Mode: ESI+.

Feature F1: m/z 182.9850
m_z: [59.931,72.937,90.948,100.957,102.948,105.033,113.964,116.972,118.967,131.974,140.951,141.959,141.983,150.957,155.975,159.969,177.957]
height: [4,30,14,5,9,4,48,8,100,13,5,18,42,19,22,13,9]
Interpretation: Reads as inorganic or metal-containing ion. Retention time: 5.3 min.

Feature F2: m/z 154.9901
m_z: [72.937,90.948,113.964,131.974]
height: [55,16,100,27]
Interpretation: Reads as inorganic or metal-containing ion. Retention time: 5.7 min.

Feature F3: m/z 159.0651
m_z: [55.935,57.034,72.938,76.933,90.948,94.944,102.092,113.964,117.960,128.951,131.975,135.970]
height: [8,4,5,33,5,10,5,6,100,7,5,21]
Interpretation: Ion formula probably C7H11O4+. A better scan would help confirm this. Much of the strong signal is not assigned to this ion. Retention time: 5.5 min.

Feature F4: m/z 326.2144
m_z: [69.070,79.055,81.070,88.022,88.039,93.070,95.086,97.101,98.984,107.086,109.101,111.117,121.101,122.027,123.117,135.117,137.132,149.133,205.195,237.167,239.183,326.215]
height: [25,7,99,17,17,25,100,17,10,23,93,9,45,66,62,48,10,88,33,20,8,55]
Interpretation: [M+H]+ of C18H31NO2S; best candidate, uncertain: S-farnesylcysteine, CC(C)=CCCC(C)=CCCC(C)=CCSCC(N)C(=O)O. Retention time: 5.3 min.
Assigned peaks: 69.070 = C5H9+ | 79.055 = C6H7+ | 81.070 = C6H9+ | 88.022 = C3H6NS+ | 88.039 = C3H6NO2+ | 93.070 = C7H9+ | 95.086 = C7H11+ | 97.101 = C7H13+ | 107.086 = C8H11+ | 109.101 = C8H13+ | 111.117 = C8H15+ | 121.101 = C9H13+ | 122.027 = C3H8NO2S+ | 123.117 = C9H15+ | 135.117 = C10H15+ (C8H17NO2S lost) | 137.132 = C10H17+ (C8H15NO2S lost) | 149.133 = C11H17+ (C7H15NO2S lost) | 205.195 = C15H25+ (C3H7NO2S lost) | 237.167 = C15H25S+ (C3H7NO2 lost) | 239.183 = C15H27S+ (C3H5NO2 lost) | 326.215 = C18H32NO2S+ precursor
Chance of each structure for C18H31NO2S [M+H]+: S-farnesylcysteine, CC(C)=CCCC(C)=CCCC(C)=CCSCC(N)C(=O)O 70% | CC(C)=CCCC(C)=CCCC(C)=CCNC(CS)C(=O)O 8% | other 22%

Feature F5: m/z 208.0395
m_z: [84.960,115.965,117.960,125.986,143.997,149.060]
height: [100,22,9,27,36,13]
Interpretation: Reads as calcium adduct ion (CaC7H10N3O2+). Retention time: 5.5 min.

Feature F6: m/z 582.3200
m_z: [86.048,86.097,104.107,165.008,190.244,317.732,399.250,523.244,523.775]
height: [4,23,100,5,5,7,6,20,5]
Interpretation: Tentatively the lipid PC 20:3 (C28H50NO8P, [M+Na]+). Retention time: 5.2 min.
Assigned peaks: 86.097 = C5H12N+ | 104.107 = C5H14NO+ | 523.244 = C25H41NaO8P+ (C3H9N lost)

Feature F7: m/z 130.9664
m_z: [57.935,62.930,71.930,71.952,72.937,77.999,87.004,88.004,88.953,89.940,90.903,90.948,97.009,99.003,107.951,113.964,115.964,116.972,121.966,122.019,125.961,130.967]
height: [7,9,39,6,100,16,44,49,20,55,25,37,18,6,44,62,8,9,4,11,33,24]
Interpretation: Reads as inorganic or metal-containing ion. Retention time: 5.3 min.

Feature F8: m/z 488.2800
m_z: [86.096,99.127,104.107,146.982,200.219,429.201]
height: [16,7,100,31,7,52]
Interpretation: Ion formula probably C26H43NNaO4S+. This ion alone may not settle the call. Retention time: 5.3 min.
Assigned peaks: 86.096 = C5H12N+ | 104.107 = C5H14NO+

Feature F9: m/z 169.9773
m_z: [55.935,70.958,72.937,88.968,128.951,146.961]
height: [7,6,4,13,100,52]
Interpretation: Reads as inorganic or metal-containing ion. Retention time: 5.5 min.

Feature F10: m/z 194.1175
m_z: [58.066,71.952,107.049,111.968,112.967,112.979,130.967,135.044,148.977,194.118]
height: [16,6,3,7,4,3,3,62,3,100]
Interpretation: [M]+ of C11H16NO2; best candidate, uncertain: (4-carboxyphenyl)methyl-trimethylazanium, C[N+](C)(C)Cc1ccc(C(=O)O)cc1. Retention time: 5.8 min.
Assigned peaks: 58.066 = C3H8N+ (C8H8O2 lost) | 107.049 = C7H7O+ (C4H9NO lost) | 135.044 = C8H7O2+ (C3H9N lost) | 194.118 = C11H16NO2+ precursor
Chance of each structure for C11H16NO2 [M]+: (4-carboxyphenyl)methyl-trimethylazanium, C[N+](C)(C)Cc1ccc(C(=O)O)cc1 52% | other 48%

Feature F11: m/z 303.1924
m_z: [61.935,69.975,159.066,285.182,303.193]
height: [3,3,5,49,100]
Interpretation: Tentatively the lipid FA 17:3;O (C17H28O3, [M+Na]+). A better scan would help confirm this. Retention time: 5.8 min.
Assigned peaks: 285.182 = C17H26NaO2+ (H2O lost) | 303.193 = C17H28NaO3+ precursor

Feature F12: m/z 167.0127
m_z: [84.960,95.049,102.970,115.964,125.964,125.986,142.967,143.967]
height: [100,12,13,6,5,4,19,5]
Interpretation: Reads as inorganic or metal-containing ion. Retention time: 5.6 min.

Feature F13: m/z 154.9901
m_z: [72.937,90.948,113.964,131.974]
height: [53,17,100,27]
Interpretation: Reads as inorganic or metal-containing ion. Retention time: 5.2 min.

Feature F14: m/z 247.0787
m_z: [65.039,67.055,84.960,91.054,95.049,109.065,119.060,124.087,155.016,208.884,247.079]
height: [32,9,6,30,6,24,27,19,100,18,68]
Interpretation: [M+H]+ of C14H14O2S, probably 1-methyl-4-(4-methylphenyl)sulfonylbenzene, Cc1ccc(S(=O)(=O)c2ccc(C)cc2)cc1. Class: Benzene and substituted derivatives. Retention time: 5.6 min.
Assigned peaks: 65.039 = C5H5+ (C9H10O2S lost) | 67.055 = C5H7+ (C9H8O2S lost) | 91.054 = C7H7+ (piece *c1ccc(C)cc1) | 95.049 = C6H7O+ (C8H8OS lost) | 109.065 = C7H9O+ (C7H6OS lost) | 155.016 = C7H7O2S+ (piece *S(=O)(=O)c1ccc(C)cc1) | 247.079 = C14H15O2S+ precursor
Chance of each structure for C14H14O2S [M+H]+: 1-methyl-4-(4-methylphenyl)sulfonylbenzene, Cc1ccc(S(=O)(=O)c2ccc(C)cc2)cc1 75% | other 25%

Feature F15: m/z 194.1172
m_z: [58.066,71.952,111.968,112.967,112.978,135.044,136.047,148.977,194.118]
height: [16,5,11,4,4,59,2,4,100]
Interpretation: Ion C11H16NO2+, likely [M]+ of C11H16NO2; structure open. Retention time: 5.3 min.
Assigned peaks: 58.066 = C3H8N+ (C8H8O2 lost) | 135.044 = C8H7O2+ (C3H9N lost) | 194.118 = C11H16NO2+ precursor
Chance of each structure for C11H16NO2 [M]+: (4-carboxyphenyl)methyl-trimethylazanium, C[N+](C)(C)Cc1ccc(C(=O)O)cc1 48% | (3-carboxyphenyl)methyl-trimethylazanium, C[N+](C)(C)Cc1cccc(C(=O)O)c1 3% | other 49%

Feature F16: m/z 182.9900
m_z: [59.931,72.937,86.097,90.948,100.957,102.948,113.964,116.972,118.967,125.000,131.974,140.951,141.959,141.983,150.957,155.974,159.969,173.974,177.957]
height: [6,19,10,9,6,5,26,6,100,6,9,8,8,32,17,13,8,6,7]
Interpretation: Reads as inorganic or metal-containing ion. Retention time: 5.8 min.

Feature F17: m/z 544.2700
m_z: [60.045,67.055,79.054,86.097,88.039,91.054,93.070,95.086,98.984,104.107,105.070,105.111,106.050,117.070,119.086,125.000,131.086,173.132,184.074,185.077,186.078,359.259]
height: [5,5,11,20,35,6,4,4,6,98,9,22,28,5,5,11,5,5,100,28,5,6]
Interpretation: Tentatively the lipid LPS 20:5 (C26H42NO9P, [M+H]+). A better scan would help confirm this. Retention time: 5.8 min.
Assigned peaks: 60.045 = C2H6NO+ | 67.055 = C5H7+ | 79.054 = C6H7+ | 86.097 = C5H12N+ | 88.039 = C3H6NO2+ | 91.054 = C7H7+ | 93.070 = C7H9+ | 95.086 = C7H11+ | 98.984 = H4O4P+ | 104.107 = C5H14NO+ | 105.070 = C8H9+ | 106.050 = C3H8NO3+ | 117.070 = C9H9+ | 119.086 = C9H11+ | 125.000 = C2H6O4P+ | 131.086 = C10H11+ | 173.132 = C13H17+ | 184.074 = C5H15NO4P+ | 359.259 = C23H35O3+ (C3H8NO6P lost)

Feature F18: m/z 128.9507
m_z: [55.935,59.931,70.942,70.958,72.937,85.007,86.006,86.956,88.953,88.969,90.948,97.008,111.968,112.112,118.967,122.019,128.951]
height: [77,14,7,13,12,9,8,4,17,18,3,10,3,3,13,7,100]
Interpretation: Reads as inorganic or metal-containing ion. Retention time: 5.3 min.

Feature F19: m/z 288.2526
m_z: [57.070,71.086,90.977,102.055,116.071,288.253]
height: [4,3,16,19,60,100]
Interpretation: [M+H]+ of C16H33NO3; probably 2-(dodecylamino)-3-hydroxybutanoic acid, CCCCCCCCCCCCNC(C(=O)O)C(C)O or a near isomer. Retention time: 5.1 min.
Assigned peaks: 57.070 = C4H9+ | 71.086 = C5H11+ | 102.055 = C4H8NO2+ (C12H26O lost) | 116.071 = C5H10NO2+ (C11H24O lost) | 288.253 = C16H34NO3+ precursor
Chance of each structure for C16H33NO3 [M+H]+: 2-(dodecylamino)-3-hydroxybutanoic acid, CCCCCCCCCCCCNC(C(=O)O)C(C)O 35% | 3-[2-hydroxydodecyl(methyl)amino]propanoic acid, CCCCCCCCCCC(O)CN(C)CCC(=O)O 6% | other 59%

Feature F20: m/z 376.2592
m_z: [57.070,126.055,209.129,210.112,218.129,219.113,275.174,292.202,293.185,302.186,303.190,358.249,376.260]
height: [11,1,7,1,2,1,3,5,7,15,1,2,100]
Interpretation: [M+H]+ of C21H33N3O3, probably CC(C)(C)C(=O)Nc1cc(NC(=O)C(C)(C)C)cc(NC(=O)C(C)(C)C)c1. Retention time: 5.3 min.
Assigned peaks: 57.070 = C4H9+ (piece *C(C)(C)C) | 126.055 = C6H8NO2+ | 209.129 = C11H17N2O2+ (C10H17NO lost) | 210.112 = C11H16NO3+ (C10H18N2 lost) | 218.129 = C12H16N3O+ (C9H18O2 lost) | 219.113 = C12H15N2O2+ (C9H19NO lost) | 275.174 = C16H23N2O2+ (piece *c1cc(NC(=O)C(C)(C)C)cc(NC(=O)C(C)(C)C)c1) | 292.202 = C16H26N3O2+ (piece *Nc1cc(NC(=O)C(C)(C)C)cc(NC(=O)C(C)(C)C)c1) | 293.185 = C16H25N2O3+ (C5H9N lost) | 302.186 = C17H24N3O2+ (C4H10O lost) | 358.249 = C21H32N3O2+ (H2O lost) | 376.260 = C21H34N3O3+ precursor
Chance of each structure for C21H33N3O3 [M+H]+: CC(C)(C)C(=O)Nc1cc(NC(=O)C(C)(C)C)cc(NC(=O)C(C)(C)C)c1 76% | other 24%

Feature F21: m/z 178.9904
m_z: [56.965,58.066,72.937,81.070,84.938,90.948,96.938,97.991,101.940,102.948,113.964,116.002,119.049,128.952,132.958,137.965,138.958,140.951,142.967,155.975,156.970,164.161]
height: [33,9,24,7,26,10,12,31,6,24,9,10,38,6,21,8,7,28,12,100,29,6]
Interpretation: Reads as inorganic or metal-containing ion. Retention time: 5.2 min.

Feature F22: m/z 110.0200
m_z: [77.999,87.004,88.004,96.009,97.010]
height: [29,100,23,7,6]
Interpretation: Reads as magnesium adduct ion (MgC2H4N3O+). A better scan would help confirm this. Retention time: 5.3 min.

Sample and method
Species: Mus musculus
Acquired on: Q Exactive
Preparation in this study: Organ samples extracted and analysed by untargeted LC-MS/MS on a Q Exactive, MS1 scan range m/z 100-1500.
Material: spleen
Sex: female
Dataset: ABX 3D Mouse Plates 22-28
Accession: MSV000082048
